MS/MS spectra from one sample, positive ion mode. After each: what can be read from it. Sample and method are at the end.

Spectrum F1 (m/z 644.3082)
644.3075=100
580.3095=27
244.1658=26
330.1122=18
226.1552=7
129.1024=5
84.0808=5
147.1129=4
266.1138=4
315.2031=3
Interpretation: Tentative composition C27H46N7O9S+. tR 3.1 min.
Peaks:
  84.0808 C5H10N+
  129.1024 C6H13N2O+
  147.1129 C6H15N2O2+
  226.1552 C11H20N3O2+
  244.1658 C11H22N3O3+
  315.2031 C14H27N4O4+
  580.3095 C26H42N7O8+ loss of CH4OS
  644.3075 precursor

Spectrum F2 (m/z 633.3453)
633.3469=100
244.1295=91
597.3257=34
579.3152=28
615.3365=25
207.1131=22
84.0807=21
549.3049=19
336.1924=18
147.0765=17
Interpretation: Fragments with one fitting formula: 147.0765 C5H11N2O3+, 84.0807 C5H10N+. tR 3.1 min.

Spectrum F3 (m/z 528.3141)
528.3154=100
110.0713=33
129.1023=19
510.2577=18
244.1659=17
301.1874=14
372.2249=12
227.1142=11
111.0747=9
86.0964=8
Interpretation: Likely formula C23H41N7O7 ([M+H]+, ion C23H42N7O7+). Likely class: Polypeptides. This scan alone may not settle the call. tR 3.1 min.
Peaks:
  86.0964 C5H12N+
  110.0713 C5H8N3+
  129.1023 C6H13N2O+
  227.1142 C9H15N4O3+
  244.1659 C11H22N3O3+
  301.1874 C13H25N4O4+
  528.3154 precursor

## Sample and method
Source: Bifidobacterium longum
MS platform: Orbitrap Fusion Lumos
Study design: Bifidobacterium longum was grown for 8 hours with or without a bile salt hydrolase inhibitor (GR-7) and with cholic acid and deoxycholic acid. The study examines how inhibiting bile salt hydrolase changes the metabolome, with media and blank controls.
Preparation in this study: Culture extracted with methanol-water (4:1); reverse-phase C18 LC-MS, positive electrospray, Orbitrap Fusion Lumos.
Time: 8 hours
Extract: methanol-water (4:1)
Material: culture
Treatment: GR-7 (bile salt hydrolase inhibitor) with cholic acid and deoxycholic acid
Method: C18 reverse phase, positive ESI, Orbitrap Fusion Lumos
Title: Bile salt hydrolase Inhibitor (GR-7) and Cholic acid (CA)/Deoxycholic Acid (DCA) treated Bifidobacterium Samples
